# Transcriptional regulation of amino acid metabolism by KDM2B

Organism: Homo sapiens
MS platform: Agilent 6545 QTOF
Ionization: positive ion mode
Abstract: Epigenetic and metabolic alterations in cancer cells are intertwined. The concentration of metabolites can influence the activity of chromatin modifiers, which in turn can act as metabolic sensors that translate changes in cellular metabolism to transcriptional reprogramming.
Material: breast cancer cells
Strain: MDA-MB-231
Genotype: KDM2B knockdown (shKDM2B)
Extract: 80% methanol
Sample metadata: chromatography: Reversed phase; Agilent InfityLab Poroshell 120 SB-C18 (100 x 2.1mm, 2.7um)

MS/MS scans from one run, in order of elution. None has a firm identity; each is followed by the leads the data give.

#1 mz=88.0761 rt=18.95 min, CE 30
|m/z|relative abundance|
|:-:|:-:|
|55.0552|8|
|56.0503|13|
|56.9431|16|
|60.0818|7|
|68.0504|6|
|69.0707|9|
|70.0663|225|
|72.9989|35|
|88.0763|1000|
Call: Losses from the precursor: H2O to 70.0663. Small ions: 56.0503 C3H6N+. No confident formula. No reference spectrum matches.

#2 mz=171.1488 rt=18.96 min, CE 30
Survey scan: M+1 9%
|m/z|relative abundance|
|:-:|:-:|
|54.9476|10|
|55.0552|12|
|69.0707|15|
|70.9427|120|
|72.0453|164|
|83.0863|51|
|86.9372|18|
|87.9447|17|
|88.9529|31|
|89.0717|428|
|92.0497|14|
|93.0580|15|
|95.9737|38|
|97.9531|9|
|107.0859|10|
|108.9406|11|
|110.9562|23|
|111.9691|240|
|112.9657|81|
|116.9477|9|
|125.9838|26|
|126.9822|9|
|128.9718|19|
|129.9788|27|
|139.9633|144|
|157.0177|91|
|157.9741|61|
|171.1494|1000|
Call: C9H19N2O+; most likely C9H18N2O as [M+H]+. No structure assigned.

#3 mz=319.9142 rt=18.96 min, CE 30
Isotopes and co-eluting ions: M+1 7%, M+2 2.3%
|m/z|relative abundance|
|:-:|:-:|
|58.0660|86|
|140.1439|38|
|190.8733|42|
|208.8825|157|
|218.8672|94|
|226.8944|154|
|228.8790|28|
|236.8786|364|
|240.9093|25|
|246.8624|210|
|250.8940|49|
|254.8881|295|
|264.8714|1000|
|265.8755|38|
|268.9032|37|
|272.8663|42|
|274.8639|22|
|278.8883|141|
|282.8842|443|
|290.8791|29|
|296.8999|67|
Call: Likely inorganic or metal-containing ion.

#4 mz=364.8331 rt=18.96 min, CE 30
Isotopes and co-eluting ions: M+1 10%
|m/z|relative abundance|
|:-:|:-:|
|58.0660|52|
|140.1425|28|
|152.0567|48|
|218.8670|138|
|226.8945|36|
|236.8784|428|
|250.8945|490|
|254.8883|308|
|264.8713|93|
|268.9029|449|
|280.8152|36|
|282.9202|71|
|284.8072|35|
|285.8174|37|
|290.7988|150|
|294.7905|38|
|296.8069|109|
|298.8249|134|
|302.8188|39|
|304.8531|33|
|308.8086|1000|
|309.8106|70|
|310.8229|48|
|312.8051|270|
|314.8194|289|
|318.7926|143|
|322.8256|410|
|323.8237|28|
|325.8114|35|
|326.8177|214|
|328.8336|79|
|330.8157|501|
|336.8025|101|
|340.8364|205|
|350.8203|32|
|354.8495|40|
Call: Likely inorganic or metal-containing ion.

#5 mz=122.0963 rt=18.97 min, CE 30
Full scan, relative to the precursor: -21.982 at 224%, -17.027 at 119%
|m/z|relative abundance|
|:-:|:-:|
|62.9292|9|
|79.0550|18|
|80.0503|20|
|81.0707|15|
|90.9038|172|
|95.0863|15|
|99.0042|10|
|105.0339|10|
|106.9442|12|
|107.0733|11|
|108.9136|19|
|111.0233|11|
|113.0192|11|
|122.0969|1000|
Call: C8H12N+; most likely C8H11N as [M+H]+. No structure assigned.

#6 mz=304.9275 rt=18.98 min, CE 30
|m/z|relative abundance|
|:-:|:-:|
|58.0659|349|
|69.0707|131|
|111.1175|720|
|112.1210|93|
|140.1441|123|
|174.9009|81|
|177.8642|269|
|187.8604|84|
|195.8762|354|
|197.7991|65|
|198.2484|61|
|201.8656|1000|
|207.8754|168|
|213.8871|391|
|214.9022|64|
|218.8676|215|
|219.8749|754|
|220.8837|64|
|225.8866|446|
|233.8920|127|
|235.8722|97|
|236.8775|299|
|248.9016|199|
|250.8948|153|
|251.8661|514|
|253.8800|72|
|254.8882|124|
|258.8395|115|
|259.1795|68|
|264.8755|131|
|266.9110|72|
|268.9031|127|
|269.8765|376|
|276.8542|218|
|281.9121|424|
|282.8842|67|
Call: Likely inorganic or metal-containing ion.

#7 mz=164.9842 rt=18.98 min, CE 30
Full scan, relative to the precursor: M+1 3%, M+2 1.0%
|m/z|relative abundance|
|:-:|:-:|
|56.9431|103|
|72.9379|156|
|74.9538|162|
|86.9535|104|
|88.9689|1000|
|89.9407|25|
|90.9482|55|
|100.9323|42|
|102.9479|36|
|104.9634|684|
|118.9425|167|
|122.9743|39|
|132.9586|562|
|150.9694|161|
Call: Likely inorganic or metal-containing ion.

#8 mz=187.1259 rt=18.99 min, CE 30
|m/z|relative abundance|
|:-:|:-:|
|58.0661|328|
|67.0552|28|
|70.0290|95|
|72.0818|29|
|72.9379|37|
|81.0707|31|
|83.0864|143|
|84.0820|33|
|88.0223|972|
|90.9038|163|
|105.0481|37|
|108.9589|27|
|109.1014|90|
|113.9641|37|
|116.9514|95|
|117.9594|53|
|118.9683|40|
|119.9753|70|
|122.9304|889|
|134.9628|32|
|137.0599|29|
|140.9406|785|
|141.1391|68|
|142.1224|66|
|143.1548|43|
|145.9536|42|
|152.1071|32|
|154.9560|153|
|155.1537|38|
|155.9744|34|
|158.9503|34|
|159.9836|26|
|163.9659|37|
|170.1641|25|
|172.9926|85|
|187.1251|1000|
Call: Small ions: 141.1391 C8H17N2+, 109.1014 C8H13+, 83.0864 C6H11+. No confident formula. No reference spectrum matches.

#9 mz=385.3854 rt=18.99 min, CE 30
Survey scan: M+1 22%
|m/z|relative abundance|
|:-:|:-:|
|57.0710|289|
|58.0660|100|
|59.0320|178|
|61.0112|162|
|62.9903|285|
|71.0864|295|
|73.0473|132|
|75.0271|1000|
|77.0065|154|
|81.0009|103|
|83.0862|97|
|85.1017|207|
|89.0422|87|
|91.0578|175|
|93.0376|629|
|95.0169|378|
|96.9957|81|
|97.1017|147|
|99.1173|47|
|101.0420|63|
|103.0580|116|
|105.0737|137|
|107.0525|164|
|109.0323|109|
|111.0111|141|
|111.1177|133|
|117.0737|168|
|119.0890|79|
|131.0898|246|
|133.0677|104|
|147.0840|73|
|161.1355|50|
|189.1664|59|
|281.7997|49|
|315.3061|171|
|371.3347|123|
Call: Small ions: 111.1177 C8H15+, 97.1017 C7H13+, 85.1017 C6H13+, 83.0862 C6H11+, 71.0864 C5H11+, 58.0660 C3H8N+. No confident formula. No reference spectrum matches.

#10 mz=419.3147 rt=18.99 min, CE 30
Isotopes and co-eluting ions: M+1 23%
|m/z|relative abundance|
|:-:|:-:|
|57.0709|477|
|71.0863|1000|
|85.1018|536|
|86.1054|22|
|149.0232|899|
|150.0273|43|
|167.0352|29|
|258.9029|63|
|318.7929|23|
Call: Tentative formulas, best first: C26H43O4+, score 0.91. If C26H43O4+: assigned ions: 149.0232 C8H5O3+, 85.1018 C6H13+, 71.0863 C5H11+, 57.0709 C4H9+. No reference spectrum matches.

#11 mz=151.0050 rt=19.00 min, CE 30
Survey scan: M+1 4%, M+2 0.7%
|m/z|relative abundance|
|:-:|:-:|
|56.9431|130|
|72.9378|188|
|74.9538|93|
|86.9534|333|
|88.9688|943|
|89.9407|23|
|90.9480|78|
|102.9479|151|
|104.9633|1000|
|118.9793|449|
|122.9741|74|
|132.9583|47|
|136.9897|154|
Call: Likely inorganic or metal-containing ion.

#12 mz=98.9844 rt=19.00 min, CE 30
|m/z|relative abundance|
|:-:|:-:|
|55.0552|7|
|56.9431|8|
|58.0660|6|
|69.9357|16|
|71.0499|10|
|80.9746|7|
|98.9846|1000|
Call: Ion formula probably C2H4KO2+. May be an in-source fragment.

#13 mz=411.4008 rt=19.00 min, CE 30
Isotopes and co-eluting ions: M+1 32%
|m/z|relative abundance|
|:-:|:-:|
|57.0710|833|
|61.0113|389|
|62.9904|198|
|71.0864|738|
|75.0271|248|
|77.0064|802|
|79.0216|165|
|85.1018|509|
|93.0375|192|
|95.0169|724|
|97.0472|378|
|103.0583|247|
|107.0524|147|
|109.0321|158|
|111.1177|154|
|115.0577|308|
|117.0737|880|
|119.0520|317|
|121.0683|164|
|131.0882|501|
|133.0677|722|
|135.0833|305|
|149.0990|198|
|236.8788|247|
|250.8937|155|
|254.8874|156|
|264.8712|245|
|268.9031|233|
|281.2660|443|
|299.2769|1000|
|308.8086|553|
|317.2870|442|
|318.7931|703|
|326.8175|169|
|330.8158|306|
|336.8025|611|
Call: Small ions: 111.1177 C8H15+, 85.1018 C6H13+, 71.0864 C5H11+. No confident formula. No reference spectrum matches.

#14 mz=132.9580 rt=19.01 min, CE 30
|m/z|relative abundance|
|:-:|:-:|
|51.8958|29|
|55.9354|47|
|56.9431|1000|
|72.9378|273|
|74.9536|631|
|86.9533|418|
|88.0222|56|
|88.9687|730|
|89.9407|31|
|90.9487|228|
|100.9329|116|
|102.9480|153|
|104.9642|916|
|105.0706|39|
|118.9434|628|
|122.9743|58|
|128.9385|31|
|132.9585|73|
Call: Likely inorganic or metal-containing ion.

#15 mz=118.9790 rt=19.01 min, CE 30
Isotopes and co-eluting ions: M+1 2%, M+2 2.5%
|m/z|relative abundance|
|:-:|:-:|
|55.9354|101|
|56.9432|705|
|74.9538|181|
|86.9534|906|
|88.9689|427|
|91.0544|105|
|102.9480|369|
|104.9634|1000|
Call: Likely inorganic or metal-containing ion.

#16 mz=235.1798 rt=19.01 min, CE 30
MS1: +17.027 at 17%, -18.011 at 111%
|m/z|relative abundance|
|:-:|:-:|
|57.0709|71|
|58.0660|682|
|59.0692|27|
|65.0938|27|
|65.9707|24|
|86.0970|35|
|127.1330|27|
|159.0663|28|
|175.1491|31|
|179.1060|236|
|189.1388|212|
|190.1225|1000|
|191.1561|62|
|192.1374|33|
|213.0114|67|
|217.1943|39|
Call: Ion formula probably C14H23N2O+.
Peak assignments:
  190.1225: C12H16NO+ loss of C2H7N
  189.1388: C12H17N2+ loss of C2H6O
  58.0660: C3H8N+
  57.0709: C4H9+
